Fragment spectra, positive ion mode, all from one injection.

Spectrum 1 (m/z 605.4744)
strong (>30%): 605.473 [C35H66NaO6+ (precursor)]
medium (5-30%): 383.318 411.344 439.378 [C27H51O4+] 461.361 [C27H50NaO4+] 489.408
weak (<5%): 127.111 [C8H15O+] 327.255 349.234 [C19H34NaO4+] 355.274 377.265 [C21H38NaO4+] 433.338 603.461
Annotation: Ion formula C35H66NaO6+; adduct and structure open. (p = 0.99). RT = 12.3 min

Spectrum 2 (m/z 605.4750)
strong (>30%): 605.476 [C35H66NaO6+ (precursor)]
medium (5-30%): 327.253 [C19H35O4+] 411.345 467.412 468.409
weak (<5%): 95.087 99.080 [C6H11O+] 155.144 299.217 [C15H32NaO4+] 328.257 349.233 [C19H34NaO4+] 355.279 [C19H40NaO4+] 377.262 383.313 405.295 [C23H42NaO4+] 433.329 [C25H46NaO4+] 489.393 [C29H54NaO4+]
Annotation: Ion formula C35H66NaO6+; adduct and structure open. (p = 0.98). RT = 12.3 min

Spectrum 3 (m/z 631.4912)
strong (>30%): 631.489 [C37H68NaO6+ (precursor)]
medium (5-30%): 155.144 327.254 [C19H35O4+] 349.231 [C19H34NaO4+] 459.348 493.426 [C31H57O4+]
weak (<5%): 328.276 [C23H36O+•] 437.362 [C27H49O4+] 515.407 [C31H56NaO4+]
Annotation: Ion formula probably C37H68NaO6+. RT = 12.3 min

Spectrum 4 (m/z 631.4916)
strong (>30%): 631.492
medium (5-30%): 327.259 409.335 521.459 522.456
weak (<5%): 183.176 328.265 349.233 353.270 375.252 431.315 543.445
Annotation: Ion formula probably C37H68NaO6+. This scan alone may not settle the call. RT = 12.4 min

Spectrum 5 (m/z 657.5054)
strong (>30%): 657.506 [C39H70NaO6+ (precursor)]
medium (5-30%): 355.282 429.303 547.471 591.495
weak (<5%): 353.273 407.311 548.470 569.449 [C35H62NaO4+ loss of C4H8O2]
Annotation: Ion formula probably C39H70NaO6+. RT = 12.5 min

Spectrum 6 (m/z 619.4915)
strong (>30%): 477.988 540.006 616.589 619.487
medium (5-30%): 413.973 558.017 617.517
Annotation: Ion formula C36H68NaO6+; adduct and structure open. This scan alone may not settle the call. Some main peaks are unassigned, so the spectrum may be mixed. RT = 12.8 min

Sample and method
Source given for the study: food metagenome
Acquired on: maXis
Preparation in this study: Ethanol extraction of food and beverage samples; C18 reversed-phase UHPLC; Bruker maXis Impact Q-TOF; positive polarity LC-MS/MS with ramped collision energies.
Material: food and beverage
Method: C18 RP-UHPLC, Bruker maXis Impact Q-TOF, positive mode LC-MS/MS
Extract: ethanol
Project: Global Foodomics dataset 3500
